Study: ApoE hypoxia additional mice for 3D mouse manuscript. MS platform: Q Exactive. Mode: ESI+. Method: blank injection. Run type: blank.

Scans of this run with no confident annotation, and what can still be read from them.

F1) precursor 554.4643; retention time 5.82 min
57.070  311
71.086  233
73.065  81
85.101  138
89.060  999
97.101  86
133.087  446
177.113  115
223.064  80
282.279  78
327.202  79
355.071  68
Tentatively CCCCCCCCCCCCCCCOCCOCCOCCOCCOCCOCCOCCO or a related isomer (C29H60O8, [M+NH4]+). Confidence 0.62.
Fragment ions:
57.070 = C4H9+
71.086 = C5H11+
73.065 = C4H9O+
85.101 = C6H13+
97.101 = C7H13+
282.279 = C18H36NO+
327.202 = C14H31O8+
Candidates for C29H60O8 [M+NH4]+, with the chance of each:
CCCCCCCCCCCCCCCOCCOCCOCCOCCOCCOCCOCCO, p=0.62
not listed, p=0.38

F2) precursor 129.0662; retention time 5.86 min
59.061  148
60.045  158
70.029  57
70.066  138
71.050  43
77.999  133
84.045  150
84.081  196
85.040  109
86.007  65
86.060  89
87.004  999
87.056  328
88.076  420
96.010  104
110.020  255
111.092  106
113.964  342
Best ion formula, uncertain: C5H9N2O2+. Much of the strong signal is not assigned to this ion.

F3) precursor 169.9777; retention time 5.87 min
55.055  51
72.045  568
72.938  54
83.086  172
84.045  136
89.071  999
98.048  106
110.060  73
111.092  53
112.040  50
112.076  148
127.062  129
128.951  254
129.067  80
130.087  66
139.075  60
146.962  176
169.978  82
Unknown.

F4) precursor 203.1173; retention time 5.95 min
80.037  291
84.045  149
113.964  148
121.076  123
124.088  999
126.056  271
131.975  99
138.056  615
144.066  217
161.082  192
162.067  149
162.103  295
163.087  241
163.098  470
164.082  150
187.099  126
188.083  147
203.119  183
Low-mass fragments fit 163.098 C8H11N4+, 162.103 C9H12N3+, 161.082 C8H9N4+, 144.066 C6H10NO3+, 121.076 C7H9N2+, 84.045 C4H6NO+.

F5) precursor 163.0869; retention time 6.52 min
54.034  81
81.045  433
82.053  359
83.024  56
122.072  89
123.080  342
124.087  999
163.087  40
Best ion formula, uncertain: C9H11N2O+.

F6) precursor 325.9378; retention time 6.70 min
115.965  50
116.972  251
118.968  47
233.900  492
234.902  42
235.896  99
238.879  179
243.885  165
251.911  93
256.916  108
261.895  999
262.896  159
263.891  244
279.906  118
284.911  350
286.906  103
Reads as inorganic or metal-containing ion. Confidence 0.80.

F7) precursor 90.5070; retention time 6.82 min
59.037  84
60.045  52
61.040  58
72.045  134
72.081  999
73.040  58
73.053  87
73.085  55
Unknown.

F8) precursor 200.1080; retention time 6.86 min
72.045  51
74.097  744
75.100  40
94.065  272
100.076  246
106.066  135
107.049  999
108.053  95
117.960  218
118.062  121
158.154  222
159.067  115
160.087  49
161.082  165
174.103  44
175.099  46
Formula candidates: C13H14NO+ 0.38. Low-mass fragments fit 159.067 C8H7N4+, 107.049 C7H7O+, 106.066 C7H8N+, 94.065 C6H8N+, 74.097 C4H12N+.

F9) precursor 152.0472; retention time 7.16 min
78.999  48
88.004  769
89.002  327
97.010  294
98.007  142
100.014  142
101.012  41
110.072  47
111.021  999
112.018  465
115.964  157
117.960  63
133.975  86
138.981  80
Best ion formula, uncertain: C6H11KNO+. Another ion of the same compound would help confirm this. Much of the strong signal is not assigned to this ion.

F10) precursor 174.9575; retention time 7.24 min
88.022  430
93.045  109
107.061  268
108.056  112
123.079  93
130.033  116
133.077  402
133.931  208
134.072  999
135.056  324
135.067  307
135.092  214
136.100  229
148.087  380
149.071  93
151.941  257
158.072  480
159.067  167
Unknown.

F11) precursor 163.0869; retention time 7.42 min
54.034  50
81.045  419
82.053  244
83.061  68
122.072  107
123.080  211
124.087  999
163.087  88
Best ion formula, uncertain: C9H11N2O+.

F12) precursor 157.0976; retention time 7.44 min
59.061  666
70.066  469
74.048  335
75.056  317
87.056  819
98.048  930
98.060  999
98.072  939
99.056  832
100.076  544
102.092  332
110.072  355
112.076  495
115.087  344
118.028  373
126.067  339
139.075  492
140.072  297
Ion C7H13N2O2+, likely [M+H]+ of C7H12N2O2; structure open. Confidence 0.77.
Fragment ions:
59.061 = C2H7N2+ (loss of C5H6O2)
70.066 = C4H8N+ (loss of C3H5NO2)
75.056 = C2H7N2O+ (loss of C5H6O)
87.056 = C3H7N2O+ (loss of C4H6O)
98.060 = C5H8NO+ (loss of C2H5NO)
99.056 = C4H7N2O+ (loss of C3H6O)
100.076 = C5H10NO+ (loss of C2H3NO)
102.092 = C5H12NO+ (loss of C2HNO)
112.076 = C6H10NO+ (loss of CH3NO)
115.087 = C5H11N2O+ (loss of C2H2O)
140.072 = C7H10NO2+ (loss of NH3)

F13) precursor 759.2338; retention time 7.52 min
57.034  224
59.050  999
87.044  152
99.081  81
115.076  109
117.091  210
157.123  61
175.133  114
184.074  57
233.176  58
Formula candidates: C33H43O20+ 0.48. Low-mass fragments fit 157.123 C9H17O2+, 117.091 C6H13O2+, 115.076 C6H11O2+, 99.081 C6H11O+, 87.044 C4H7O2+, 59.050 C3H7O+, 57.034 C3H5O+.

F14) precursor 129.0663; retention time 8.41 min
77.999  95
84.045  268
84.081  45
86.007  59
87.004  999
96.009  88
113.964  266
Losses from the precursor: CH3NO to 84.045. Low-mass fragments fit 84.045 C4H6NO+. Often a marker: 84.045 (glutamate or glutamine fragment); isomers are possible.

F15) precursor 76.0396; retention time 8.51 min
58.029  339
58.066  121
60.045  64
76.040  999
Ion C2H6NO2+, likely [M+H]+ of C2H5NO2; structure open. Likely class: Carboxylic acids and derivatives. Confidence 0.99.
Fragment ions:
58.029 = C2H4NO+ (loss of H2O)
76.040 = C2H6NO2+ (precursor)
Candidates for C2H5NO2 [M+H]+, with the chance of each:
Glycine, NCC(=O)O, p=0.45
not listed, p=0.55

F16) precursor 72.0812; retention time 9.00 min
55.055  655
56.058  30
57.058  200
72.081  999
Best ion formula, uncertain: C4H10N+. Confidence 0.87.
Fragment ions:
55.055 = C4H7+ (loss of NH3)
72.081 = C4H10N+ (precursor)

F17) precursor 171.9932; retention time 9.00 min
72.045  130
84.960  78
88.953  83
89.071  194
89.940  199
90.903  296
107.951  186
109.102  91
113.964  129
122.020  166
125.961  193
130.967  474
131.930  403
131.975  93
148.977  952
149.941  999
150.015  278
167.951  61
Reads as inorganic or metal-containing ion. Confidence 0.80.
